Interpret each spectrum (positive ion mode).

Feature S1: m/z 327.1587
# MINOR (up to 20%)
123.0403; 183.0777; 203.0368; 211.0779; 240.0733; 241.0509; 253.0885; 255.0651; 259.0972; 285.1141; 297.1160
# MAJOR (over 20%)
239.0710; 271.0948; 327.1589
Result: Composition C20H23O4+; not identified further. A better scan would help confirm this. RT = 782 s

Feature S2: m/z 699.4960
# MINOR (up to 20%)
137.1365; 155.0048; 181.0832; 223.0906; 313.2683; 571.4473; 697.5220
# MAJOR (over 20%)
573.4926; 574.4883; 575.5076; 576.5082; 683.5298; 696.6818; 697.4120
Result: Composition C39H72O8P+; not identified further. RT = 782 s

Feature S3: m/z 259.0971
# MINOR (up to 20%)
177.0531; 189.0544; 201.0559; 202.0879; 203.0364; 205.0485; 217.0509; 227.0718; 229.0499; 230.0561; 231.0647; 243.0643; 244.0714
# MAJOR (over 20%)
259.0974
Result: C15H15O4+; most likely C15H14O4 as [M+H]+. No structure assigned. Class: Coumarins and derivatives. RT = 783 s.
Fragment ions: 189.0544 C11H9O3+ | 205.0485 C11H9O4+ | 229.0499 C13H9O4+ | 231.0647 C13H11O4+ | 243.0643 C14H11O4+ | 259.0974 precursor
Possible structures for C15H14O4 [M+H]+ (probability): Xanthoxyletin, COc1c2c(cc3oc(=O)ccc13)OC(C)(C)C=C2: 0.24 | 5-Methoxyseselin, COc1cc2c(c3oc(=O)ccc13)C=CC(C)(C)O2: 0.07 | none of these: 0.69

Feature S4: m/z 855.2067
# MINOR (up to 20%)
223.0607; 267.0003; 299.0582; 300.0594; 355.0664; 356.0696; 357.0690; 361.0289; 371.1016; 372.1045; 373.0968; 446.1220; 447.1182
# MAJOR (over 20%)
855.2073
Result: Likely siloxane background ion. A better scan would help confirm this. RT = 784 s

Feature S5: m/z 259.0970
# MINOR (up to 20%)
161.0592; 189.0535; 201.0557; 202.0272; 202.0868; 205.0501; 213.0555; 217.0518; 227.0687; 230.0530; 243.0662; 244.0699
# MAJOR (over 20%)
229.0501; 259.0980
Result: Tentatively Xanthoxyletin, COc1c2c(cc3oc(=O)ccc13)OC(C)(C)C=C2 or a related isomer (C15H14O4, [M+H]+). A better scan would help confirm this. RT = 785 s.
Fragment ions: 161.0592 C10H9O2+ | 189.0535 C11H9O3+ | 205.0501 C11H9O4+ | 213.0555 C13H9O3+ | 229.0501 C13H9O4+ | 243.0662 C14H11O4+ | 259.0980 precursor
Possible structures for C15H14O4 [M+H]+ (probability): 4-methoxy-8,8-dimethylpyrano[2,3-f]chromen-2-one, COc1cc(=O)oc2c3c(ccc12)OC(C)(C)C=C3: 0.07 | Xanthoxyletin, COc1c2c(cc3oc(=O)ccc13)OC(C)(C)C=C2: 0.05 | 5-Methoxyseselin, COc1cc2c(c3oc(=O)ccc13)C=CC(C)(C)O2: 0.05 | Alloxanthoxyletin, COc1cc2oc(=O)ccc2c2c1C=CC(C)(C)O2: 0.05 | none of these: 0.78

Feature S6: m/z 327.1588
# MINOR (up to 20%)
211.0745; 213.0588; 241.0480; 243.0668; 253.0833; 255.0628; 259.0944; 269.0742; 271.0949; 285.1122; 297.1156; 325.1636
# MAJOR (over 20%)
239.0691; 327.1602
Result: Ion formula probably C20H23O4+. A better scan would help confirm this. RT = 785 s

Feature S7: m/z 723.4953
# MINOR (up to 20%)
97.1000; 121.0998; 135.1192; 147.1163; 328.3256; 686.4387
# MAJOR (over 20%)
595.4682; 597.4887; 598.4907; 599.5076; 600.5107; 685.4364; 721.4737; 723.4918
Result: Ion formula probably C41H72O8P+. A better scan would help confirm this. RT = 786 s

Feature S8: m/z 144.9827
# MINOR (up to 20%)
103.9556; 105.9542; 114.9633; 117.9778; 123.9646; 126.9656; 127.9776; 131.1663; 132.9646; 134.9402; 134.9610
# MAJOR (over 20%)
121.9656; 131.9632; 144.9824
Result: Likely inorganic or metal-containing ion. RT = 786 s

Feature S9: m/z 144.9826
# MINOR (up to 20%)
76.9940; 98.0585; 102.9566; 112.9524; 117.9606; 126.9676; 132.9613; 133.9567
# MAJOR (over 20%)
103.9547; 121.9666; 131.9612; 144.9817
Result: Reads as iron adduct ion (FeC3H7NO2+). RT = 788 s

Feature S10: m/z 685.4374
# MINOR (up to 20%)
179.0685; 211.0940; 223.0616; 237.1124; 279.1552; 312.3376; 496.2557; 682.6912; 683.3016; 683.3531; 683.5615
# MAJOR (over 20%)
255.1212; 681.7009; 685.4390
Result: Composition C42H63NaO4P+; not identified further. This ion alone may not settle the call. RT = 788 s

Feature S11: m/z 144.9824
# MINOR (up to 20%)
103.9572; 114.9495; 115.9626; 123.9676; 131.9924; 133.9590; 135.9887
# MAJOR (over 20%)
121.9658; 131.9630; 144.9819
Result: Likely inorganic or metal-containing ion. RT = 789 s

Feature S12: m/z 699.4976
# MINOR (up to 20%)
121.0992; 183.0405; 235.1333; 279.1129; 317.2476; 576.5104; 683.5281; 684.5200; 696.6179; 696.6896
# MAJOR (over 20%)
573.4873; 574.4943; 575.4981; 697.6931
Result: C39H72O8P+; most likely C39H71O8P as [M+H]+. No structure assigned. Class: Glycerophospholipids. RT = 790 s.
Fragment ions: 235.1333 C14H19O3+ | 279.1129 C15H20O3P+ | 317.2476 C21H33O2+ | 573.4873 C37H65O4+ | 574.4943 C37H66O4+• | 576.5104 C37H68O4+•
Possible structures for C39H71O8P [M+H]+ (probability): CCCC=CCCCCCCCC(=O)OCC(COP(=O)(O)OCC)OC(=O)CCCCCCCCCC=CCC=CCCCCCC: 0.10 | CCC=CCC=CCC=CCCCCCCCCCC(=O)OC(COC(=O)CCCCCCCCCCCCC)COP(=O)(O)OCC: 0.09 | CCCCC=CCC=CCCCCCCCC(=O)OC(COC(=O)CCCCCCCC=CCCCCCCC)COP(=O)(O)OCC: 0.07 | CCCCC=CCCCCCCCC(=O)OCC(COP(=O)(O)OCC)OC(=O)CCCCCCCCCC=CCC=CCCCCC: 0.06 | CCC=CCC=CCC=CCCCCCCCC(=O)OC(COC(=O)CCCCCCCCCCCCCCC)COP(=O)(O)OCC: 0.06 | none of these: 0.62

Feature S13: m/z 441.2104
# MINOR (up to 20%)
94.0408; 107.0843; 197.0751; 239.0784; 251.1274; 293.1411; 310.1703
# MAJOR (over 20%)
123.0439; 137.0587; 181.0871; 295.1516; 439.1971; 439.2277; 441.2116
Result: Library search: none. No formula scored well. Precursor loses C6H10O4 to 295.1516. RT = 791 s

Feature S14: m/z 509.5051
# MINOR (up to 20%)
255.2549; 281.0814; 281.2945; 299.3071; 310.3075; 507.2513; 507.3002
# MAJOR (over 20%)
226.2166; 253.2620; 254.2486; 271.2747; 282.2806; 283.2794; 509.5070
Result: Composition C32H65N2O2+; not identified further. A better scan would help confirm this. RT = 791 s

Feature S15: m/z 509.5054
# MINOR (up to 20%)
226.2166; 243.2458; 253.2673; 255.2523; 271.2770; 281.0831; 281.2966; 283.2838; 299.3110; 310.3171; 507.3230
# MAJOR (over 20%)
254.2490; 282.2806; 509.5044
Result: Composition C32H65N2O2+; not identified further. A better scan would help confirm this. RT = 792 s

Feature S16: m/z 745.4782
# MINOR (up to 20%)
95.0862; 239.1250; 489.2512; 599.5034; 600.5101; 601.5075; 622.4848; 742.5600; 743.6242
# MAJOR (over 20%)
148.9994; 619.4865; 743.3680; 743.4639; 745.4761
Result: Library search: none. No formula scored well. Fragments with one fitting formula: 95.0862 C7H11+. RT = 792 s

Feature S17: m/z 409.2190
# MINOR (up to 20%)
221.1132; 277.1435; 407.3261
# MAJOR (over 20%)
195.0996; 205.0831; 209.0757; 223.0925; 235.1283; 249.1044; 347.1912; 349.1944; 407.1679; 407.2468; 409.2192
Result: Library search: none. No formula scored well. RT = 793 s

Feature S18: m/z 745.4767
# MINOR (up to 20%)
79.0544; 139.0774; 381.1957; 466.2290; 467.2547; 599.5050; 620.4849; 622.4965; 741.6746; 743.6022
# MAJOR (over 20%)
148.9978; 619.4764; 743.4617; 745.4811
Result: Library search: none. No formula scored well. Fragments with one fitting formula: 79.0544 C6H7+. RT = 794 s

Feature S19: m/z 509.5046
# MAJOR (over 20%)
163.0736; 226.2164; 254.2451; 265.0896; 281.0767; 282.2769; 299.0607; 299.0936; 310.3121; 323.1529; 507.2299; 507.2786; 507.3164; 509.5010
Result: Ion formula probably C32H65N2O2+. A better scan would help confirm this. Some main peaks are unassigned, so the spectrum may be mixed. RT = 795 s

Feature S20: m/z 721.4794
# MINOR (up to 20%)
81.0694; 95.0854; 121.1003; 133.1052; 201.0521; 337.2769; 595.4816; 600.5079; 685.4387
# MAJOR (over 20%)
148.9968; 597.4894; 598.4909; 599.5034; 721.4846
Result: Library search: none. No formula scored well. Fragments with one fitting formula: 121.1003 C9H13+, 95.0854 C7H11+, 81.0694 C6H9+. RT = 795 s

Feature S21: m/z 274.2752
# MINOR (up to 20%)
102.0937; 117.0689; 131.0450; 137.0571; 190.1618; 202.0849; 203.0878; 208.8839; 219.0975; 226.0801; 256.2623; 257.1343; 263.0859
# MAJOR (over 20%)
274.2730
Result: Ion formula probably C16H36NO2+. A better scan would help confirm this. RT = 796 s

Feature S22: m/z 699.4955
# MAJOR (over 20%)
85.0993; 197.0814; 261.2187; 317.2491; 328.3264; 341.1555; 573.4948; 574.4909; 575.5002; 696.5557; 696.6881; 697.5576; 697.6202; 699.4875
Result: Composition C39H72O8P+; not identified further. A better scan would help confirm this. RT = 796 s

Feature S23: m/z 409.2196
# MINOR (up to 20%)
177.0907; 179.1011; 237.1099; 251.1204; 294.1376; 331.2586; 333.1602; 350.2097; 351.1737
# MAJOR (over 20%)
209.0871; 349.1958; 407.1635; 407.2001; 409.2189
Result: Ion formula probably C20H34NaO7+. RT = 797 s

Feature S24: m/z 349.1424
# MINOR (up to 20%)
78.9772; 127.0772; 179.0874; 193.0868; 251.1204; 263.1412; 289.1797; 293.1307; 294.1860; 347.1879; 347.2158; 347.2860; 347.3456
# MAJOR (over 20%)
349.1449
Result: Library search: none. No formula scored well. Precursor loses C3H2O3 to 263.1412. RT = 797 s

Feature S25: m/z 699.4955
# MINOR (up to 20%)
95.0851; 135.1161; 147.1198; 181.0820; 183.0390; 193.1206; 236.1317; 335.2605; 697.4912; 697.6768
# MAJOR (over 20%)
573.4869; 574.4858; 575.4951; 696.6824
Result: C39H72O8P+; most likely C39H71O8P as [M+H]+. No structure assigned. Class: Glycerophospholipids. RT = 798 s.
Fragment ions: 95.0851 C7H11+ | 135.1161 C10H15+ | 573.4869 C37H65O4+
Possible structures for C39H71O8P [M+H]+ (probability): CCCCC=CCC=CCCCCCCCC(=O)OC(COC(=O)CCCCCCCC=CCCCCCCC)COP(=O)(O)OCC: 0.07 | CCCCC=CCCCCCCCC(=O)OCC(COP(=O)(O)OCC)OC(=O)CCCCCCCCCC=CCC=CCCCCC: 0.07 | CCCC=CCCCCCCCC(=O)OCC(COP(=O)(O)OCC)OC(=O)CCCCCCCCCC=CCC=CCCCCCC: 0.07 | CCC=CCC=CCC=CCCCCCCCC(=O)OC(COC(=O)CCCCCCCCCCCCCCC)COP(=O)(O)OCC: 0.06 | CCCCCC=CCCCCCCCC(=O)OCC(COP(=O)(O)OCC)OC(=O)CCCCCCCC=CCC=CCCCCCC: 0.04 | none of these: 0.69

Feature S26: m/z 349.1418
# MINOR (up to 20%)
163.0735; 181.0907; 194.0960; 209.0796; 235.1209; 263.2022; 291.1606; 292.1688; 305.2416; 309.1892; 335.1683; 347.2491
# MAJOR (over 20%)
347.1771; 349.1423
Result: Ion formula probably C20H22NaO4+. A better scan would help confirm this. RT = 799 s

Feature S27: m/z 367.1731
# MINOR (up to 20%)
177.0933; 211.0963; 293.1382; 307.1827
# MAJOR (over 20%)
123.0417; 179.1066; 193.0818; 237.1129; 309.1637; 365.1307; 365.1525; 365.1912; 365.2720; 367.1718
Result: Ion formula probably C17H28NaO7+. This spectrum alone may not be enough to confirm it. RT = 799 s

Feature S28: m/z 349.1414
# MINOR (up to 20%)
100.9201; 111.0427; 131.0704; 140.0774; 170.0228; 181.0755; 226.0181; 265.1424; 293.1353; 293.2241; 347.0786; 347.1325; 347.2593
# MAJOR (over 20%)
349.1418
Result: Ion formula probably C20H22NaO4+. A better scan would help confirm this. RT = 800 s

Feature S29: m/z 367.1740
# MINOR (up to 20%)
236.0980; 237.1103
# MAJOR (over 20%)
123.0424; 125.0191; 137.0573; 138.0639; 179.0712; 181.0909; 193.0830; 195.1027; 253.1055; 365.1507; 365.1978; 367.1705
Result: Ion formula probably C17H28NaO7+. This spectrum alone may not be enough to confirm it. RT = 800 s

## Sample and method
Acquired on: maXis 4G
Sample: run type: blank; method: maXis 4G LC-MS
Project: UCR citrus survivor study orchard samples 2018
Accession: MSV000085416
